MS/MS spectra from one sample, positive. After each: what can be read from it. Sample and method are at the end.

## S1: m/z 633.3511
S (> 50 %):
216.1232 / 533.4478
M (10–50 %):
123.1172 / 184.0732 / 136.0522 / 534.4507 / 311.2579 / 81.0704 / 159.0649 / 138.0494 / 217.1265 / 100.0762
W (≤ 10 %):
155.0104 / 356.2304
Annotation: Low-mass fragments fit 123.1172 C9H15+, 100.0762 C5H10NO+, 81.0704 C6H9+. RT = 810 s

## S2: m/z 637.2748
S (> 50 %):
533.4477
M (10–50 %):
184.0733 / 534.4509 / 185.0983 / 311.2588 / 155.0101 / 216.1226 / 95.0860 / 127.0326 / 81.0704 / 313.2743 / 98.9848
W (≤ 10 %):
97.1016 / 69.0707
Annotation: Low-mass fragments fit 97.1016 C7H13+, 95.0860 C7H11+, 81.0704 C6H9+, 69.0707 C5H9+. RT = 812 s

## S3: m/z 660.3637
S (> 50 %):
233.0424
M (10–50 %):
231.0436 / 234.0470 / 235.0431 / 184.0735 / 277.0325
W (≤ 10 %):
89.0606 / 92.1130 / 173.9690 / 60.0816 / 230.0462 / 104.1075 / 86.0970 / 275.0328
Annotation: Low-mass fragments fit 89.0606 C4H9O2+, 60.0816 C3H10N+. RT = 816 s

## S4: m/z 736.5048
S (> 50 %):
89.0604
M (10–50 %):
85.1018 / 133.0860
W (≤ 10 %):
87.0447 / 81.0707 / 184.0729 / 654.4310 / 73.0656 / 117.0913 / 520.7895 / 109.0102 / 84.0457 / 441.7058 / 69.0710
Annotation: Likely formula C34H70O15 ([M+NH4]+, ion C34H74NO15+). Class: Organooxygen compounds. RT = 818 s.
Structure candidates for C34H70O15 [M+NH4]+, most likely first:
  CCCCCCOCCOCCOCCOCCOCCOCCOCCOCCOCCOCCOCCOCCOCCOCCO (in silico) (16%)
  not listed (84%)
Assigned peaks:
  133.0860 C6H13O3+
  117.0913 C6H13O2+
  89.0604 C4H9O2+
  87.0447 C4H7O2+
  85.1018 C6H13+
  81.0707 C6H9+
  73.0656 C4H9O+

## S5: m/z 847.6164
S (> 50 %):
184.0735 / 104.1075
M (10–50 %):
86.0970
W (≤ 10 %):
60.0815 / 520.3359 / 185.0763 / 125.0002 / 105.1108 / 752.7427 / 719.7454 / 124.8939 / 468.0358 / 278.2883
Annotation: Low-mass fragments fit 104.1075 C5H14NO+, 86.0970 C5H12N+. Often a marker: 104.1075 (choline); isomers are possible. RT = 821 s

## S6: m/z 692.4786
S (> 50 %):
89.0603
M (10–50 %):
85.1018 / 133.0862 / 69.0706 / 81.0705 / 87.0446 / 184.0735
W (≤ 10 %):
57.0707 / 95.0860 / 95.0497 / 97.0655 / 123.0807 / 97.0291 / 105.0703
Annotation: Likely formula C32H66O14 ([M+NH4]+, ion C32H70NO14+). Class: Organooxygen compounds. RT = 821 s.
Structure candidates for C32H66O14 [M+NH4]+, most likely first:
  CCCCCCOCCOCCOCCOCCOCCOCCOCCOCCOCCOCCOCCOCCOCCO (in silico) (16%)
  not listed (84%)
Assigned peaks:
  184.0735 C9H12O4+•
  133.0862 C6H13O3+
  123.0807 C8H11O+
  105.0703 C8H9+
  97.0655 C6H9O+
  97.0291 C5H5O2+
  95.0860 C7H11+
  95.0497 C6H7O+
  89.0603 C4H9O2+
  87.0446 C4H7O2+
  85.1018 C6H13+
  81.0705 C6H9+
  69.0706 C5H9+
  57.0707 C4H9+

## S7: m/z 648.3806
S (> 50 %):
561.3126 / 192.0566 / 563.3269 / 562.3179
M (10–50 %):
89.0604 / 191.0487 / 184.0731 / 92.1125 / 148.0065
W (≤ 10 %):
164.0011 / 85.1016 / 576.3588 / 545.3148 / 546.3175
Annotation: Low-mass fragments fit 89.0604 C4H9O2+, 85.1016 C6H13+. Often a marker: 89.0604 (polyethylene glycol unit); isomers are possible. RT = 829 s

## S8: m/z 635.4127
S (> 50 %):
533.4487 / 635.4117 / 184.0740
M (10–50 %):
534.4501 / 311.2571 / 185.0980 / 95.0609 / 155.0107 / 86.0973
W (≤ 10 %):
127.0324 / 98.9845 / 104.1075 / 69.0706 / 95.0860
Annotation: Low-mass fragments fit 104.1075 C5H14NO+, 95.0860 C7H11+, 95.0609 C5H7N2+, 86.0973 C5H12N+, 69.0706 C5H9+. RT = 831 s

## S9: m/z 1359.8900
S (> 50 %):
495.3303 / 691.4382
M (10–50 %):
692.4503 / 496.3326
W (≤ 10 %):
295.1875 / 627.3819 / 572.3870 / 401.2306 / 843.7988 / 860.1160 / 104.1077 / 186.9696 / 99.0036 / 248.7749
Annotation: Best ion formula, uncertain: C74H128NaO20+. This scan alone may not settle the call. RT = 833 s

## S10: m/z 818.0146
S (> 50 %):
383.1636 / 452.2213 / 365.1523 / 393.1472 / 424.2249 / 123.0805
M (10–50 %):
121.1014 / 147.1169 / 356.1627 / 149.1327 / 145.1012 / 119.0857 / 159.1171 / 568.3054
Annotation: Low-mass fragments fit 159.1171 C12H15+, 149.1327 C11H17+, 147.1169 C11H15+, 145.1012 C11H13+, 121.1014 C9H13+, 119.0857 C9H11+. RT = 841 s

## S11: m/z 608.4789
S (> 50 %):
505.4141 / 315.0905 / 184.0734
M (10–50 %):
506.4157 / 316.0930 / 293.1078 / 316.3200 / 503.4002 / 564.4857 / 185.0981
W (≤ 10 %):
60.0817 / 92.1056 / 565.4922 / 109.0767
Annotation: Low-mass fragments fit 109.0767 C6H9N2+, 60.0817 C3H10N+. RT = 853 s

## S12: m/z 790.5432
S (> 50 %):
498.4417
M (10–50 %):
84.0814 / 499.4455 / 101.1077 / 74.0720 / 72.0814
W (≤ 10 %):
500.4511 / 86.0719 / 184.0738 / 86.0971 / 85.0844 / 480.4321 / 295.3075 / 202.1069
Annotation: Low-mass fragments fit 101.1077 C5H13N2+, 86.0719 C3H8N3+, 84.0814 C5H10N+, 74.0720 C2H8N3+, 72.0814 C4H10N+. Often a marker: 84.0814 (lysine or pipecolate immonium); isomers are possible. RT = 855 s

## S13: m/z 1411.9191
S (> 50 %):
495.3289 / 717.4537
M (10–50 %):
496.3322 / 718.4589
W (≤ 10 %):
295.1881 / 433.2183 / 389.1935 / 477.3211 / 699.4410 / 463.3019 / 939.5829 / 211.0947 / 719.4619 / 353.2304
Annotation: Best ion formula, uncertain: C78H132NaO20+. RT = 862 s

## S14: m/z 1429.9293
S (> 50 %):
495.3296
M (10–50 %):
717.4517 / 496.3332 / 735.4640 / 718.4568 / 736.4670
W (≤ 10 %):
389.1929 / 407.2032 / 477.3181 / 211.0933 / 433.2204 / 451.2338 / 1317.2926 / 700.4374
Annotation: Best ion formula, uncertain: C78H134NaO21+. RT = 863 s

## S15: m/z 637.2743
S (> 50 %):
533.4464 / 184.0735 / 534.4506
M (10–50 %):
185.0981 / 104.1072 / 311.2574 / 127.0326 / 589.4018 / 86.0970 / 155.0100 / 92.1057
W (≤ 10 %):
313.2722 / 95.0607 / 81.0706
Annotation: Low-mass fragments fit 104.1072 C5H14NO+, 95.0607 C5H7N2+, 86.0970 C5H12N+, 81.0706 C6H9+. Often a marker: 104.1072 (choline); isomers are possible. RT = 866 s

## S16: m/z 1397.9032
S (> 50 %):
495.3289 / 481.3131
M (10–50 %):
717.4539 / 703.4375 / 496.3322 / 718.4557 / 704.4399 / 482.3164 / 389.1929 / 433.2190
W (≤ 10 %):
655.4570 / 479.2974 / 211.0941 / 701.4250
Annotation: [M+Na]+ of C77H130O20; a weak lead is swinholide B, COC1CC(C)OC(CCC(C)C(O)C(C)C2OC(=O)C=CC(C)=CCC(O)CC3C=CCC(CC(OC)C(C)C(O)CC(O)C(C)C(C(C)C(O)C(C)CCC4CC(OC)CC(C)O4)OC(=O)C=CC(C)=CCC(O)CC4C=CCC(CC(OC)CC(O)CC(O)C2C)O4)O3)C1 or something close to it. RT = 867 s.
Assigned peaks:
  495.3289 C35H43O2+
  481.3131 C34H41O2+
  479.2974 C34H39O2+
  433.2190 C31H29O2+
  389.1929 C29H25O+
  211.0941 C9H16NaO4+

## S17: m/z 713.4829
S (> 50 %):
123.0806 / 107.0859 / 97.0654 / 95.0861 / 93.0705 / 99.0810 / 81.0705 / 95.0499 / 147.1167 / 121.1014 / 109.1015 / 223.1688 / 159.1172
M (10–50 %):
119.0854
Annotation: Ranked ion formulas (unconfirmed): C39H69O11+ (91% of fragment height). Top candidate: [M+H]+ of C39H68O11. If C39H69O11+: fragment formulas: 159.1172 C12H15+, 147.1167 C11H15+, 123.0806 C8H11O+, 121.1014 C9H13+, 119.0854 C9H11+, 109.1015 C8H13+, 107.0859 C8H11+, 99.0810 C6H11O+, 97.0654 C6H9O+, 95.0861 C7H11+, 95.0499 C6H7O+, 93.0705 C7H9+, 81.0705 C6H9+. RT = 869 s

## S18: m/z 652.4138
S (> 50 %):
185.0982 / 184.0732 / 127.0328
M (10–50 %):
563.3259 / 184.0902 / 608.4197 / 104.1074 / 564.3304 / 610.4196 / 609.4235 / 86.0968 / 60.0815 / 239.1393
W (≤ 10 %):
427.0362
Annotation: Low-mass fragments fit 104.1074 C5H14NO+, 86.0968 C5H12N+, 60.0815 C3H10N+. Often a marker: 104.1074 (choline); isomers are possible. RT = 872 s

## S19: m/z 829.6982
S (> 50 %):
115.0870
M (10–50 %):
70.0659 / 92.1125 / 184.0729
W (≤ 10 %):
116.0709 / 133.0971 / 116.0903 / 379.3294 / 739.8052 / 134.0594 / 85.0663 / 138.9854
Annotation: Best ion formula, uncertain: C46H93N4O8+. This ion alone may not settle the call. RT = 874 s.
Assigned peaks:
  184.0729 C7H10N3O3+
  133.0971 C5H13N2O2+
  116.0709 C5H10NO2+
  115.0870 C5H11N2O+
  70.0659 C4H8N+

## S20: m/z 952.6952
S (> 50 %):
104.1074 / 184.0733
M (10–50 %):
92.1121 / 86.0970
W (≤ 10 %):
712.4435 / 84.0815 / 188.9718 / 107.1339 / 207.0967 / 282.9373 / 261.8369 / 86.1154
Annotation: Low-mass fragments fit 104.1074 C5H14NO+, 86.0970 C5H12N+. Often a marker: 104.1074 (choline); isomers are possible. RT = 874 s

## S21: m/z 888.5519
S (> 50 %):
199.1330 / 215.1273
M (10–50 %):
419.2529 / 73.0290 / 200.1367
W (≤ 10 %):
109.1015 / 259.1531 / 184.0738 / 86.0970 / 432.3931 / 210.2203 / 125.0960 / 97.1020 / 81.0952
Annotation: Low-mass fragments fit 109.1015 C8H13+, 97.1020 C7H13+, 86.0970 C5H12N+, 73.0290 C3H5O2+. RT = 876 s

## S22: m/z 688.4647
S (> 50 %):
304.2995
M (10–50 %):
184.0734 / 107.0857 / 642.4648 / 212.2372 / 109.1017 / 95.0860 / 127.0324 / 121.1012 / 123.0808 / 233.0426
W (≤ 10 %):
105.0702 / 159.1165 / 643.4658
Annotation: Low-mass fragments fit 123.0808 C8H11O+, 121.1012 C9H13+, 109.1017 C8H13+, 107.0857 C8H11+, 105.0702 C8H9+, 95.0860 C7H11+. RT = 877 s

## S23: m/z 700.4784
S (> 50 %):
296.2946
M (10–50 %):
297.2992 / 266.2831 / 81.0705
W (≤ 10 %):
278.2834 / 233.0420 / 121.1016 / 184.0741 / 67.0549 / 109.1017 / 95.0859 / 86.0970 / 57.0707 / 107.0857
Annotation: Low-mass fragments fit 121.1016 C9H13+, 81.0705 C6H9+. RT = 878 s

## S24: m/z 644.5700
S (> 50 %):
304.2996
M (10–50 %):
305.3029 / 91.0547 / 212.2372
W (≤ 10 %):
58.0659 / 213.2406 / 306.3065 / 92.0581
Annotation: Low-mass fragments fit 91.0547 C7H7+, 58.0659 C3H8N+. Often a marker: 91.0547 (benzyl or tropylium); isomers are possible. RT = 880 s

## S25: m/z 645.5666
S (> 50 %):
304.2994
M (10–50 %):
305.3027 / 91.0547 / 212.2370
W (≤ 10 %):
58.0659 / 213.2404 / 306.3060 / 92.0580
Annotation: Low-mass fragments fit 91.0547 C7H7+, 58.0659 C3H8N+. Often a marker: 91.0547 (benzyl or tropylium); isomers are possible. RT = 880 s

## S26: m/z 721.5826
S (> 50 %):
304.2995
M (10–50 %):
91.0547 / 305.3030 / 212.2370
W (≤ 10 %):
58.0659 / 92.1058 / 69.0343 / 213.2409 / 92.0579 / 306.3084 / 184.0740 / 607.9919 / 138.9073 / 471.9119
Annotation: Low-mass fragments fit 91.0547 C7H7+, 58.0659 C3H8N+. Often a marker: 91.0547 (benzyl or tropylium); isomers are possible. RT = 882 s

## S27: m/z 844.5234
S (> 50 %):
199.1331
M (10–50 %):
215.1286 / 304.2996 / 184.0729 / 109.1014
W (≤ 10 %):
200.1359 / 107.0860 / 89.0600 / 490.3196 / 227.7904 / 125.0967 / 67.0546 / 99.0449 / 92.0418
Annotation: Low-mass fragments fit 125.0967 C8H13O+, 109.1014 C8H13+, 107.0860 C8H11+, 99.0449 C5H7O2+, 89.0600 C4H9O2+, 67.0546 C5H7+. RT = 882 s

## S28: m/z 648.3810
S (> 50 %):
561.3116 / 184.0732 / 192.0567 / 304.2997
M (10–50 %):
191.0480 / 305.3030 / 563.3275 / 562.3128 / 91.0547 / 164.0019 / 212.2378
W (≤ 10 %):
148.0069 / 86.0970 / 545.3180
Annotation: Low-mass fragments fit 91.0547 C7H7+, 86.0970 C5H12N+. Often a marker: 91.0547 (benzyl or tropylium); isomers are possible. RT = 883 s

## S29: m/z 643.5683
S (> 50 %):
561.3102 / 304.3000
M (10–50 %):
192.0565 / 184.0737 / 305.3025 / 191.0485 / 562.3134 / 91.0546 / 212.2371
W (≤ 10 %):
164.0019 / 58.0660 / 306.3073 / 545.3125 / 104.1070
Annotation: Low-mass fragments fit 91.0546 C7H7+, 58.0660 C3H8N+. Often a marker: 91.0546 (benzyl or tropylium); isomers are possible. RT = 884 s

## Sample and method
Species: Theonella swinhoei
Acquired on: Q Exactive
Preparation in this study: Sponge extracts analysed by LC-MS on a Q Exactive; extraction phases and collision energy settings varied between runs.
Material: sponge tissue
Data set: Theonella swinhoei (white chemotype)
